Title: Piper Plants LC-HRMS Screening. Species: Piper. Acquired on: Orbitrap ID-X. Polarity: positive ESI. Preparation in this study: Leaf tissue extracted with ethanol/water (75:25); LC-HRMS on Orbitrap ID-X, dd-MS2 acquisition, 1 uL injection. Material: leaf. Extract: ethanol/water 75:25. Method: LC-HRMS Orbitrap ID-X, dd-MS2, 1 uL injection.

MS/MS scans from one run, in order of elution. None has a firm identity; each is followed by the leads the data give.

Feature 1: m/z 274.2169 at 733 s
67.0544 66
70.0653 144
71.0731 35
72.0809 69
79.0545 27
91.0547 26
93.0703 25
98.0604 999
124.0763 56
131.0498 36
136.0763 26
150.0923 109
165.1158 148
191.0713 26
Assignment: A weak lead: FA 14:4 amide of pyrrolidine, C18H27NO, [M+H]+. Confidence 0.55.
Peaks:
m/z 67.0544 C5H7+
m/z 70.0653 C4H8N+
m/z 72.0809 C4H10N+
m/z 98.0604 C5H8NO+
m/z 124.0763 C7H10NO+

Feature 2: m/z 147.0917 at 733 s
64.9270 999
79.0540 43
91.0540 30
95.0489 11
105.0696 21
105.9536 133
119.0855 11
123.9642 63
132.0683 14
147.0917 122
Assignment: Composition C9H11N2+; not identified further. A better scan would help confirm this. Some main peaks are unassigned, so the spectrum may be mixed.

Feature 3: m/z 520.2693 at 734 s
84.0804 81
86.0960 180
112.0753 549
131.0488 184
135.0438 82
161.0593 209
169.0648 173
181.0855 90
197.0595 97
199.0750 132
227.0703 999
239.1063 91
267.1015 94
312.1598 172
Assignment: Ranked ion formulas (unconfirmed): C31H38NO6+ (score 0.78, explains 100%). If C31H38NO6+: peaks explained: 312.1598 C19H22NO3+, 267.1015 C17H15O3+, 239.1063 C16H15O2+, 227.0703 C14H11O3+, 199.0750 C13H11O2+, 197.0595 C13H9O2+, 181.0855 C10H13O3+, 169.0648 C12H9O+, 161.0593 C10H9O2+, 135.0438 C8H7O2+, 131.0488 C9H7O+, 112.0753 C6H10NO+, 86.0960 C5H12N+, 84.0804 C5H10N+.

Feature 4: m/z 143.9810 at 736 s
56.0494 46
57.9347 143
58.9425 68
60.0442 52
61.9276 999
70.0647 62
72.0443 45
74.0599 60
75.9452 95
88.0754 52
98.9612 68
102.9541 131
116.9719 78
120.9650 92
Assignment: Reads as inorganic or metal-containing ion. Confidence 0.80.

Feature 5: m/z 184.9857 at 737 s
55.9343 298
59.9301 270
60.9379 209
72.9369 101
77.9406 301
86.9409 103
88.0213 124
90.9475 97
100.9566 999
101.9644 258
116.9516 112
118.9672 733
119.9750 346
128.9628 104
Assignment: Reads as inorganic or metal-containing ion. Confidence 0.80.

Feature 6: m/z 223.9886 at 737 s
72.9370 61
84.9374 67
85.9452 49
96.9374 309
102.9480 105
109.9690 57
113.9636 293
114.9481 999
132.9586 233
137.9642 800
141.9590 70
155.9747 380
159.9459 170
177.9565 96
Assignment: Reads as inorganic or metal-containing ion. Confidence 0.80.

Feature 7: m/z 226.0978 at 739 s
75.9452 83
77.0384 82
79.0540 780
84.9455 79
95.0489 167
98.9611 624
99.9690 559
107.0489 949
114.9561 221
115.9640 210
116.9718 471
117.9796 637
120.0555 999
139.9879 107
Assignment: Likely Drometrizole, Cc1ccc(O)c(-n2nc3ccccc3n2)c1 or a close isomer (C13H11N3O, [M+H]+). Confidence 0.78.
Peaks:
m/z 77.0384 C6H5+
m/z 79.0540 C6H7+
m/z 95.0489 C6H7O+
m/z 107.0489 C7H7O+
m/z 120.0555 C6H6N3+
Chance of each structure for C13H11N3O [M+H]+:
Drometrizole, Cc1ccc(O)c(-n2nc3ccccc3n2)c1 0.48
2-(benzotriazol-2-yl)cyclohepta-2,4,6-trien-1-ol, OC1C=CC=CC=C1n1nc2ccccc2n1 0.09
2-(benzotriazol-2-yl)-6-methylphenol, Cc1cccc(-n2nc3ccccc3n2)c1O 0.03
none of these 0.40

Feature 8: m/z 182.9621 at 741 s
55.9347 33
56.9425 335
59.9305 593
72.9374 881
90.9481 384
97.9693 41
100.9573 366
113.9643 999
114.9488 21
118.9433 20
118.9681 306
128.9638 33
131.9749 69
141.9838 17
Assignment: Reads as inorganic or metal-containing ion. Confidence 0.80.

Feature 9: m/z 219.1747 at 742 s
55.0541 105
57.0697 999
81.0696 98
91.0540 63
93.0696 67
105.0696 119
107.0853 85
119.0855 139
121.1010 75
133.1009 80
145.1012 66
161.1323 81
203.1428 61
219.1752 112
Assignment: [M+H-H2O]+ of C15H24O2; best candidate, uncertain: 3,5-Di-tert-butyl-4-hydroxybenzyl alcohol, CC(C)(C)c1cc(CO)cc(C(C)(C)C)c1O. Confidence 0.52.
Peaks:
m/z 55.0541 C4H7+
m/z 57.0697 C4H9+
m/z 81.0696 C6H9+
m/z 91.0540 C7H7+
m/z 93.0696 C7H9+
m/z 105.0696 C8H9+
m/z 107.0853 C8H11+
m/z 119.0855 C9H11+
m/z 121.1010 C9H13+
m/z 133.1009 C10H13+
m/z 145.1012 C11H13+
m/z 161.1323 C12H17+
m/z 203.1428 C14H19O+
m/z 219.1752 C15H23O+ (precursor)
Chance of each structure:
3,5-Di-tert-butyl-4-hydroxybenzyl alcohol, CC(C)(C)c1cc(CO)cc(C(C)(C)C)c1O as [M+H-H2O]+ 0.52
C=C1C=C(C(C)(C)C)C(=O)C(C(C)(C)C)=C1 as [M+H]+ 0.05
none of these 0.43

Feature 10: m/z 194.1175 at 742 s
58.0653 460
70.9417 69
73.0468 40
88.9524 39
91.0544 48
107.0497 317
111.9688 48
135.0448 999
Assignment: Best ion formula, uncertain: C11H16NO2+. The call may need more than this one scan.

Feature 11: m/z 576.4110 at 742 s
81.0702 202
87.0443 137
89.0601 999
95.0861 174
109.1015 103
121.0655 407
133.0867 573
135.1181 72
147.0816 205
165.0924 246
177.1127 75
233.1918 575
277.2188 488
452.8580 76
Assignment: Small ions: 109.1015 C8H13+, 89.0601 C4H9O2+, 87.0443 C4H7O2+, 81.0702 C6H9+. Often a marker: 89.0601 (polyethylene glycol unit); isomers are possible.

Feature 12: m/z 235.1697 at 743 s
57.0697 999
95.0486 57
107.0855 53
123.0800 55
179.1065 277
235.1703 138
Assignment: [M+H]+ of C15H22O2; a weak lead is 3,5-Ditert-butyl-4-hydroxybenzaldehyde, CC(C)(C)c1cc(C=O)cc(C(C)(C)C)c1O or something close to it. Confidence 0.68.
Peaks:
m/z 57.0697 C4H9+
m/z 95.0486 C6H7O+
m/z 107.0855 C8H11+
m/z 123.0800 C8H11O+
m/z 179.1065 C11H15O2+
m/z 235.1703 C15H23O2+ (precursor)
Chance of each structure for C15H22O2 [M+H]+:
3,5-Ditert-butyl-4-hydroxybenzaldehyde, CC(C)(C)c1cc(C=O)cc(C(C)(C)C)c1O 0.41
3,5-Di-tert-butylsalicylaldehyde, CC(C)(C)c1cc(C=O)c(O)c(C(C)(C)C)c1 0.06
none of these 0.53

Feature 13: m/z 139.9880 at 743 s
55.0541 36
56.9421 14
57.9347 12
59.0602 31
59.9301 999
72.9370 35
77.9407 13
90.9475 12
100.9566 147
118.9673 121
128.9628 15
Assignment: Reads as inorganic or metal-containing ion. Confidence 0.80.

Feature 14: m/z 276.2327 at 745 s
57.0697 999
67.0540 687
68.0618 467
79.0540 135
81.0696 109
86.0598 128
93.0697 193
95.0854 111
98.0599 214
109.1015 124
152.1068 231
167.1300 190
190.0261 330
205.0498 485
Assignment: Best ion formula, uncertain: C18H30NO+. A better scan would help confirm this. Confidence 0.78.
Peaks:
m/z 57.0697 C4H9+
m/z 67.0540 C5H7+
m/z 79.0540 C6H7+
m/z 81.0696 C6H9+
m/z 86.0598 C4H8NO+
m/z 93.0697 C7H9+
m/z 95.0854 C7H11+
m/z 98.0599 C5H8NO+
m/z 109.1015 C8H13+
m/z 152.1068 C9H14NO+

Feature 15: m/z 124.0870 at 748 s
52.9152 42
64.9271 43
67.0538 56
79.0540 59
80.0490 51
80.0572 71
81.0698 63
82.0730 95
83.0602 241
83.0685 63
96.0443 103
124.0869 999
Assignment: Composition C6H10N3+; not identified further.
